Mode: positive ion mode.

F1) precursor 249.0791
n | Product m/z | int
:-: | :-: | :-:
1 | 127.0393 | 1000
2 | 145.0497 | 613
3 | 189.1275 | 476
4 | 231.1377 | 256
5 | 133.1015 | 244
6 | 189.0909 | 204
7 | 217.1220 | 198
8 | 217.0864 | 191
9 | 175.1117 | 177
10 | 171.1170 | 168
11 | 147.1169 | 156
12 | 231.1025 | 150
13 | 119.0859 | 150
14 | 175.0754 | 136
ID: Low-mass fragments fit 127.0393 C6H7O3+, 119.0859 C9H11+. RT 8.6 min.

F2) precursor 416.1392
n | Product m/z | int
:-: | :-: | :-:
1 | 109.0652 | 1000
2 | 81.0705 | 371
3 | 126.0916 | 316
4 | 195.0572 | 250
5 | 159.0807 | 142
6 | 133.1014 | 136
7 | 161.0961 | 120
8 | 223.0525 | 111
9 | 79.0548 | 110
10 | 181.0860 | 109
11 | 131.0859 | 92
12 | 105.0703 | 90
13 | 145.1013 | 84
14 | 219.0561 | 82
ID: Ion formula probably C20H28Cl2NO4+. (p = 0.62). RT 8.9 min.
Peak formulas, by exact mass: 79.0548 C6H7+; 81.0705 C6H9+; 105.0703 C8H9+; 109.0652 C7H9O+; 126.0916 C7H12NO+; 131.0859 C10H11+; 145.1013 C11H13+; 159.0807 C11H11O+; 161.0961 C11H13O+; 181.0860 C10H13O3+; 195.0572 C11H12ClO+; 223.0525 C12H12ClO2+

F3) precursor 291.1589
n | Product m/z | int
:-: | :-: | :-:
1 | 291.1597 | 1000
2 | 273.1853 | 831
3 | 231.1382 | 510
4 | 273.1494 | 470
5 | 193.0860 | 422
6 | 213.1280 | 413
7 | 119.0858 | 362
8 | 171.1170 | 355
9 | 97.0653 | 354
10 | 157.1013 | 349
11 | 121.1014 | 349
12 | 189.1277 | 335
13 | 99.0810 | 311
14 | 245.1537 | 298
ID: Composition C17H23O4+; not identified further. (p = 1.00). RT 8.9 min.
Peak formulas, by exact mass: 97.0653 C6H9O+; 99.0810 C6H11O+; 119.0858 C9H11+; 121.1014 C9H13+; 157.1013 C12H13+; 171.1170 C13H15+; 189.1277 C13H17O+; 193.0860 C11H13O3+; 213.1280 C15H17O+; 231.1382 C15H19O2+; 245.1537 C16H21O2+; 273.1494 C17H21O3+; 291.1597 C17H23O4+ (precursor)

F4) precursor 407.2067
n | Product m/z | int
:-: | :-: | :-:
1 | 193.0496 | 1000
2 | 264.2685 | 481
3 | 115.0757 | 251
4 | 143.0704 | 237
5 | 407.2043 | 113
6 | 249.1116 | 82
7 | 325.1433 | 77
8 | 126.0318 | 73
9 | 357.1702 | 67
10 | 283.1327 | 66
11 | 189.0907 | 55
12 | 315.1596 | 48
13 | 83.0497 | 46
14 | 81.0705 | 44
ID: Likely formula C22H30O7 ([M+H]+, ion C22H31O7+). (p = 0.90). RT 9.0 min.
Peak formulas, by exact mass: 81.0705 C6H9+; 83.0497 C5H7O+; 115.0757 C6H11O2+; 143.0704 C7H11O3+; 189.0907 C12H13O2+; 193.0496 C10H9O4+; 315.1596 C19H23O4+; 357.1702 C21H25O5+; 407.2043 C22H31O7+ (precursor)

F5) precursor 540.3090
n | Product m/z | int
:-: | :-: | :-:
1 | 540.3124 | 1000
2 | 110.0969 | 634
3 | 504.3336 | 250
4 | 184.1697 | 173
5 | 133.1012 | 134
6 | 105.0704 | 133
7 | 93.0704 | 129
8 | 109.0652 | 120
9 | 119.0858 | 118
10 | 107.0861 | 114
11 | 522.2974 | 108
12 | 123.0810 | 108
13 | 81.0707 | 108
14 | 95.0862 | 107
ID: Mass differences fit HCl to 504.3336. Low-mass fragments fit 123.0810 C8H11O+, 119.0858 C9H11+, 110.0969 C7H12N+, 109.0652 C7H9O+, 107.0861 C8H11+, 105.0704 C8H9+, 95.0862 C7H11+, 93.0704 C7H9+, 81.0707 C6H9+. Ranked ion formulas (unconfirmed): C29H47ClNO6+ (score 0.10, explains 91%). RT 9.0 min.

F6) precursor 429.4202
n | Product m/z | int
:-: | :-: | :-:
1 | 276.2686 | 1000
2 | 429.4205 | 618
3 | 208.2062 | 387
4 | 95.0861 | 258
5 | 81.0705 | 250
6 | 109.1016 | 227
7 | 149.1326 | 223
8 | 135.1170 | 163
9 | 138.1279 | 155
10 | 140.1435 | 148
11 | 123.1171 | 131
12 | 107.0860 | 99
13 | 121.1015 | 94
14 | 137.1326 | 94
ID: Tentatively CC(C)=CCNCCCCN(CC=C(C)C)CC1C(C)=CCC2C(C)(C)CCCC12C or a related isomer (C29H52N2, [M+H]+). (p = 0.51). RT 8.9 min.
Peak formulas, by exact mass: 81.0705 C6H9+; 95.0861 C7H11+; 107.0860 C8H11+; 109.1016 C8H13+; 121.1015 C9H13+; 123.1171 C9H15+; 135.1170 C10H15+; 137.1326 C10H17+; 138.1279 C9H16N+; 140.1435 C9H18N+; 149.1326 C11H17+; 208.2062 C14H26N+; 276.2686 C19H34N+; 429.4205 C29H53N2+ (precursor)
Candidates for C29H52N2 [M+H]+, with the chance of each: CC(C)=CCNCCCCN(CC=C(C)C)CC1C(C)=CCC2C(C)(C)CCCC12C 0.19; CC(C)=CCCC(C)=CCCC(C)=CCNCCCCNCC=C(C)CCC=C(C)C (in silico) 0.10; something else 0.71

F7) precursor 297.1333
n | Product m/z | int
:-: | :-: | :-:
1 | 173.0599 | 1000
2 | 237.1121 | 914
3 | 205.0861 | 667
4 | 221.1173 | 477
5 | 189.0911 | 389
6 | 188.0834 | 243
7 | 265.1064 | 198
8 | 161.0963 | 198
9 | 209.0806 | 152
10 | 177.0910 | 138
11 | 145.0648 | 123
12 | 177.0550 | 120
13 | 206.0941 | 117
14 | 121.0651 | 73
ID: Likely formula C15H20O6 ([M+H]+, ion C15H21O6+). (p = 0.90). RT 8.7 min.
Peak formulas, by exact mass: 121.0651 C8H9O+; 145.0648 C10H9O+; 161.0963 C11H13O+; 177.0550 C10H9O3+; 177.0910 C11H13O2+; 188.0834 C12H12O2+•; 189.0911 C12H13O2+; 205.0861 C12H13O3+; 206.0941 C12H14O3+•; 209.0806 C11H13O4+; 221.1173 C13H17O3+; 237.1121 C13H17O4+

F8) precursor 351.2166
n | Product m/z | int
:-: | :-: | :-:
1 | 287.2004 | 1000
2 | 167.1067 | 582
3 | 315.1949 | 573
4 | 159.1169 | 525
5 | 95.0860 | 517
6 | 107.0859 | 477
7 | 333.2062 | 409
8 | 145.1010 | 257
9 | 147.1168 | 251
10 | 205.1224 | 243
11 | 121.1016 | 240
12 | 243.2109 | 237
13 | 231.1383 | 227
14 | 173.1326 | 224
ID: Likely formula C20H30O5 ([M+H]+, ion C20H31O5+). (p = 0.94). RT 8.8 min.
Peak formulas, by exact mass: 95.0860 C7H11+; 107.0859 C8H11+; 121.1016 C9H13+; 145.1010 C11H13+; 147.1168 C11H15+; 159.1169 C12H15+; 167.1067 C10H15O2+; 173.1326 C13H17+; 205.1224 C13H17O2+; 231.1383 C15H19O2+; 243.2109 C18H27+; 333.2062 C20H29O4+

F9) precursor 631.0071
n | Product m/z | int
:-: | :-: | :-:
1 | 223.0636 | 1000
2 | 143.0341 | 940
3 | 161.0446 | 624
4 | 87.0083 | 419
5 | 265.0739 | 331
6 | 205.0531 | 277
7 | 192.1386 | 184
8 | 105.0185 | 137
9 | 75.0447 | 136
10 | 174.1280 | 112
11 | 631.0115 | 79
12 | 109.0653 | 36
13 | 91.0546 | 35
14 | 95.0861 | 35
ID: Low-mass fragments fit 174.1280 C12H16N+, 105.0185 C3H5O4+, 87.0083 C3H3O3+, 75.0447 C3H7O2+. RT 8.8 min.

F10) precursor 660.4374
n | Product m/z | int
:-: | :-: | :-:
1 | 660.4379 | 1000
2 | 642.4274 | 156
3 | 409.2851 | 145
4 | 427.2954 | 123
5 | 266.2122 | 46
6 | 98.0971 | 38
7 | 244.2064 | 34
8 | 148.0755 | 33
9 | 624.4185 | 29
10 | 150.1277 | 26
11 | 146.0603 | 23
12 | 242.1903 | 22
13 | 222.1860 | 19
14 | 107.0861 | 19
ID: Ion formula probably C40H58N3O5+. (p = 0.67). RT 8.8 min.
Peak formulas, by exact mass: 98.0971 C6H12N+; 107.0861 C8H11+; 146.0603 C9H8NO+; 148.0755 C9H10NO+; 150.1277 C10H16N+; 222.1860 C14H24NO+; 242.1903 C17H24N+; 244.2064 C17H26N+; 266.2122 C16H28NO2+; 409.2851 C26H37N2O2+; 624.4185 C40H54N3O3+; 642.4274 C40H56N3O4+; 660.4379 C40H58N3O5+ (precursor)

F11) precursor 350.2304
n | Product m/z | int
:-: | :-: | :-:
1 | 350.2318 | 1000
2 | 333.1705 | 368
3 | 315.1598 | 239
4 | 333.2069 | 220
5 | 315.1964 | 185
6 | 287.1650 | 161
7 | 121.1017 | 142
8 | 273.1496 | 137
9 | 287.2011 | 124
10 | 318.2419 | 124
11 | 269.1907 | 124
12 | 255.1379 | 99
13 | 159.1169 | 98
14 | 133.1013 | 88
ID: Composition C18H33NNaO4+; not identified further. This ion alone may not settle the call. RT 9.0 min.

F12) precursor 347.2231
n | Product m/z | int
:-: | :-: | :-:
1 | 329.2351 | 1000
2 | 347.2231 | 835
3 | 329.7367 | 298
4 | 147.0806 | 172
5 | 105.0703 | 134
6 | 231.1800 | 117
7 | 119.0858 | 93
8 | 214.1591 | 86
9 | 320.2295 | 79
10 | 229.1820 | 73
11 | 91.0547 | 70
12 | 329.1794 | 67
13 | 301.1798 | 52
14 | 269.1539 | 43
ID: Ion formula probably C21H31O4+. Some main peaks are unassigned, so the spectrum may be mixed. RT 8.8 min.

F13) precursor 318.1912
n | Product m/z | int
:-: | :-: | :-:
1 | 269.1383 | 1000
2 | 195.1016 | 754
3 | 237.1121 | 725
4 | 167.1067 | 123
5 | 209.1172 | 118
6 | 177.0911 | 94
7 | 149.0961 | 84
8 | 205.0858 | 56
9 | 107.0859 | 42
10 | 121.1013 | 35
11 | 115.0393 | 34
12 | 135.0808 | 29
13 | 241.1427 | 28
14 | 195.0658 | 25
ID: Likely formula C15H24O6 ([M+NH4]+, ion C15H28NO6+). RT 9.0 min.

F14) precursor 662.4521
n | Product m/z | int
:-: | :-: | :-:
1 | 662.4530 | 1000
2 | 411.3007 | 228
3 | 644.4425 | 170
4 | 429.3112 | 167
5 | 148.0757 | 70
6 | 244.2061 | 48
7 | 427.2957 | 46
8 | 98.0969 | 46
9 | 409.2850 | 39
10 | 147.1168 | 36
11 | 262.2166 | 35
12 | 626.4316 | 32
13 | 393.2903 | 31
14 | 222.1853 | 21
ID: Ion formula probably C40H60N3O5+. (p = 0.81). RT 8.9 min.
Peak formulas, by exact mass: 98.0969 C6H12N+; 147.1168 C11H15+; 148.0757 C9H10NO+; 222.1853 C14H24NO+; 244.2061 C17H26N+; 262.2166 C17H28NO+; 393.2903 C26H37N2O+; 409.2850 C26H37N2O2+; 411.3007 C26H39N2O2+; 427.2957 C26H39N2O3+; 429.3112 C26H41N2O3+; 626.4316 C40H56N3O3+; 644.4425 C40H58N3O4+; 662.4530 C40H60N3O5+ (precursor)

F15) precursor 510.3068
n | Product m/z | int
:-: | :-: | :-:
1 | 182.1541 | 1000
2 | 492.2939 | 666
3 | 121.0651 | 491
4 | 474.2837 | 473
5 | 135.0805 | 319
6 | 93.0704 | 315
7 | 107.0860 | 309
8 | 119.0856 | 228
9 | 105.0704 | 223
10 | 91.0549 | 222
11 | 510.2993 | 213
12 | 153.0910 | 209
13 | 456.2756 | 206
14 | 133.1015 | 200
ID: Likely formula C27H43NO8 ([M+H]+, ion C27H44NO8+). (p = 0.71). RT 8.7 min.
Peak formulas, by exact mass: 91.0549 C7H7+; 93.0704 C7H9+; 105.0704 C8H9+; 107.0860 C8H11+; 119.0856 C9H11+; 121.0651 C8H9O+; 135.0805 C9H11O+; 153.0910 C9H13O2+; 182.1541 C11H20NO+; 456.2756 C27H38NO5+

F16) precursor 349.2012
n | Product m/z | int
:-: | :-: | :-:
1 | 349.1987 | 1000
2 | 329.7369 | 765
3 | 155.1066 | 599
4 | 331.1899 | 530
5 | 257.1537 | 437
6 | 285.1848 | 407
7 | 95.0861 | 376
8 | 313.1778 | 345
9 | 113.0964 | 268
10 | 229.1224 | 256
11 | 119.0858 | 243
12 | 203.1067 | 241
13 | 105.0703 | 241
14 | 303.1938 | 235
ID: Low-mass fragments fit 119.0858 C9H11+, 113.0964 C7H13O+, 105.0703 C8H9+, 95.0861 C7H11+. RT 8.8 min.

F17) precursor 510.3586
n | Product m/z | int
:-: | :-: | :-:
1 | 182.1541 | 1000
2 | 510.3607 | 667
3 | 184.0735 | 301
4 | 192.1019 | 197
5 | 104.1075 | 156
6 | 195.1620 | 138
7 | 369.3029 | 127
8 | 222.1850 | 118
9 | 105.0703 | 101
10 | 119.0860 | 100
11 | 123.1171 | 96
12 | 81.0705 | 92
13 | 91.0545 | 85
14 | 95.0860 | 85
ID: Ranked ion formulas (unconfirmed): C32H48NO4+ (score 0.75, explains 88%). If C32H48NO4+: peaks explained: 192.1019 C11H14NO2+, 182.1541 C11H20NO+, 123.1171 C9H15+, 119.0860 C9H11+, 105.0703 C8H9+, 104.1075 C5H14NO+, 95.0860 C7H11+, 91.0545 C7H7+, 81.0705 C6H9+. RT 9.0 min.

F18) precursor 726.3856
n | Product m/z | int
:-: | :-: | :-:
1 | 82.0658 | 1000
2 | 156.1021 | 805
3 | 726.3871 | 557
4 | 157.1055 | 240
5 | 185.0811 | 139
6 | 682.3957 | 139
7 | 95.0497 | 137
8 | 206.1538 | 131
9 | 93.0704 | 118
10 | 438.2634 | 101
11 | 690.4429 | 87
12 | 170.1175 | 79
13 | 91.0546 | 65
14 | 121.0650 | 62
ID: Low-mass fragments fit 156.1021 C8H14NO2+, 121.0650 C8H9O+, 95.0497 C6H7O+, 93.0704 C7H9+, 91.0546 C7H7+, 82.0658 C5H8N+. Ranked ion formulas (unconfirmed): C40H56NO11+ (score 0.29, explains 81%). RT 8.7 min.

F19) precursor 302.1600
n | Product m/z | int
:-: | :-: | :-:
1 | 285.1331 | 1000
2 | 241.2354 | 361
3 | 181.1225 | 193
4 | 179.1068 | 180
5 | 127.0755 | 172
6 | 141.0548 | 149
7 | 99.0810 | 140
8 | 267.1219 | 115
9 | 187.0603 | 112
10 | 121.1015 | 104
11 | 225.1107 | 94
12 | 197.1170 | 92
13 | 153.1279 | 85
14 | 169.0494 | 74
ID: Likely formula C14H20O6 ([M+NH4]+, ion C14H24NO6+). RT 8.9 min.

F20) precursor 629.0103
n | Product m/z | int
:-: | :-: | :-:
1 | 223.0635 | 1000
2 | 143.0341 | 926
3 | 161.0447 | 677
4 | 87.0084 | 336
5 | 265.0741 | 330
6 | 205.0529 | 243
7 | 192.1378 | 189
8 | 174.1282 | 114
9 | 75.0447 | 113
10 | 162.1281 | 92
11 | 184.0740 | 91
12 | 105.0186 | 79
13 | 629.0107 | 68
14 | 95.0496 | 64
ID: Low-mass fragments fit 174.1282 C12H16N+, 162.1281 C11H16N+, 105.0186 C3H5O4+, 95.0496 C6H7O+, 87.0084 C3H3O3+, 75.0447 C3H7O2+. RT 8.8 min.

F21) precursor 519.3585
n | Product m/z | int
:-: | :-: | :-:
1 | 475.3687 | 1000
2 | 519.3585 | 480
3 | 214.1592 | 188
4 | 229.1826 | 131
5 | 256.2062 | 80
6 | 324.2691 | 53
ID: Likely formula C33H46N2O3 ([M+H]+, ion C33H47N2O3+). (p = 0.73). RT 8.8 min.
Peak formulas, by exact mass: 214.1592 C15H20N+; 229.1826 C16H23N+•; 256.2062 C18H26N+; 324.2691 C23H34N+; 475.3687 C32H47N2O+; 519.3585 C33H47N2O3+ (precursor)

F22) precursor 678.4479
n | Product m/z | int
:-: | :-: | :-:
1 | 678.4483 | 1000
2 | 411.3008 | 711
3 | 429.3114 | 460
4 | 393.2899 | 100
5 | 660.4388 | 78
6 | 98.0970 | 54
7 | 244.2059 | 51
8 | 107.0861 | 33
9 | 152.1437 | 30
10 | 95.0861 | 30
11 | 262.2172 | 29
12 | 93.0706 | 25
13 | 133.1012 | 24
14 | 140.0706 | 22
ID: Mass differences fit H2O to 660.4388. Ranked ion formulas (unconfirmed): C40H60N3O6+ (score 0.58, explains 92%). The first would be C40H59N3O6 as [M+H]+. If C40H60N3O6+: main product ions: 660.4388 C40H58N3O5+, 429.3114 C26H41N2O3+, 411.3008 C26H39N2O2+, 262.2172 C17H28NO+, 244.2059 C17H26N+, 152.1437 C10H18N+, 107.0861 C8H11+, 98.0970 C6H12N+, 95.0861 C7H11+. RT 8.7 min.

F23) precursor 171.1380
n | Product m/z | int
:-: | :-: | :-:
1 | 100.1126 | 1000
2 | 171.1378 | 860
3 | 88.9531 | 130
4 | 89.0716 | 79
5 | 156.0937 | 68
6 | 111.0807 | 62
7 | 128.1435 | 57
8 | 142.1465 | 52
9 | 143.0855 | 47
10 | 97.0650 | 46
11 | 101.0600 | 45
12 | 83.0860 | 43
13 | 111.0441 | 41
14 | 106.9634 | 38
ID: Likely formula C10H18O2 ([M+H]+, ion C10H19O2+). Some main peaks are unassigned, so the spectrum may be mixed. RT 8.7 min.

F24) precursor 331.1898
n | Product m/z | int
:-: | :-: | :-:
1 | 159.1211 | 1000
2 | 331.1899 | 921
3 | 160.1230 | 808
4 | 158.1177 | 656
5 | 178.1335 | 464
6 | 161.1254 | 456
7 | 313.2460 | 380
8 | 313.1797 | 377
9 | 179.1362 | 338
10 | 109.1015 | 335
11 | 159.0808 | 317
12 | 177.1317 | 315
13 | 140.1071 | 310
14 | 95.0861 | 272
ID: Ion formula probably C20H27O4+. RT 8.9 min.

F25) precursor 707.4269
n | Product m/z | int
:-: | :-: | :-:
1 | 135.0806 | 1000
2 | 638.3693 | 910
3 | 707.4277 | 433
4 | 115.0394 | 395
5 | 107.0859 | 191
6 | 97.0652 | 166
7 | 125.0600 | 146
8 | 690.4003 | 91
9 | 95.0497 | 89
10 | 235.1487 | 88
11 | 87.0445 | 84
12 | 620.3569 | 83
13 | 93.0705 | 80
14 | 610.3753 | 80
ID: Ranked ion formulas (unconfirmed): C41H59N2O8+ (score 0.65, explains 93%). The first would be C41H58N2O8 as [M+H]+. If C41H59N2O8+: assigned ions: 690.4003 C41H56NO8+, 638.3693 C37H52NO8+, 610.3753 C36H52NO7+, 235.1487 C18H19+, 135.0806 C9H11O+, 125.0600 C7H9O2+, 115.0394 C5H7O3+, 107.0859 C8H11+, 97.0652 C6H9O+, 95.0497 C6H7O+, 93.0705 C7H9+, 87.0445 C4H7O2+. RT 9.1 min.

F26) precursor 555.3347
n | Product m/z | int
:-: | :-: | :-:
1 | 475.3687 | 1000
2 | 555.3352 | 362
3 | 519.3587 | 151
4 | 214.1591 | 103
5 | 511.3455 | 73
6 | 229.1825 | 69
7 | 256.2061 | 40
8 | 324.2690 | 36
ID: Mass differences fit HCl to 519.3587, HPO3 to 475.3687. Ranked ion formulas (unconfirmed): C33H48ClN2O3+ (score 0.10, explains 89%). RT 9.0 min.

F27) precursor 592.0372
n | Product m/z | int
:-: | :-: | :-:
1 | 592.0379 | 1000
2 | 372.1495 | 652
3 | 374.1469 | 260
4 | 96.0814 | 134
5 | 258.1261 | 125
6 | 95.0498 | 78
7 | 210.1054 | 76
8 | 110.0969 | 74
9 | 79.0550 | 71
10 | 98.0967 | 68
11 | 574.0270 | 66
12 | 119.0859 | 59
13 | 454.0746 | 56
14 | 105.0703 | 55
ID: Mass differences fit H2O to 574.0270. Low-mass fragments fit 119.0859 C9H11+, 110.0969 C7H12N+, 105.0703 C8H9+, 98.0967 C6H12N+, 96.0814 C6H10N+, 95.0498 C6H7O+, 79.0550 C6H7+. RT 9.0 min.

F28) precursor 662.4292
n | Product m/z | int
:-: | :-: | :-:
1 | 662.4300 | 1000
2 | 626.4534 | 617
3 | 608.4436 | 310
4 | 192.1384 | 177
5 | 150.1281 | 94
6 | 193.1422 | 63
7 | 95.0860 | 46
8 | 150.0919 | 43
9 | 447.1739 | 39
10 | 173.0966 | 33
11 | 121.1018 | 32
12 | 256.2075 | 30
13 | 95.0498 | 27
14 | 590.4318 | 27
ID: Mass differences fit HCl to 626.4534. Low-mass fragments fit 150.1281 C10H16N+, 150.0919 C9H12NO+, 121.1018 C9H13+, 95.0860 C7H11+. RT 8.7 min.

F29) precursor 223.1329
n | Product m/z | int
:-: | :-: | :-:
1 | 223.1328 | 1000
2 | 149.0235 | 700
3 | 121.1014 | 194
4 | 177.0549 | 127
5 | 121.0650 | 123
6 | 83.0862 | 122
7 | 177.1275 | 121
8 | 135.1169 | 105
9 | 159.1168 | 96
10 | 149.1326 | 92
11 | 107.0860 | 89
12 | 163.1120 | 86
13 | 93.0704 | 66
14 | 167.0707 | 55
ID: Composition C13H19O3+; not identified further. May be an in-source fragment. (p = 1.00). RT 9.0 min.
Peak formulas, by exact mass: 83.0862 C6H11+; 93.0704 C7H9+; 107.0860 C8H11+; 121.0650 C8H9O+; 121.1014 C9H13+; 135.1169 C10H15+; 149.1326 C11H17+; 159.1168 C12H15+; 163.1120 C11H15O+; 167.0707 C9H11O3+; 177.1275 C12H17O+; 223.1328 C13H19O3+ (precursor)

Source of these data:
Source given for the study: environmental samples
Instrument: Q Exactive
Material: seawater dissolved organic matter
Extract: solid-phase extraction, PPL cartridge
Setting: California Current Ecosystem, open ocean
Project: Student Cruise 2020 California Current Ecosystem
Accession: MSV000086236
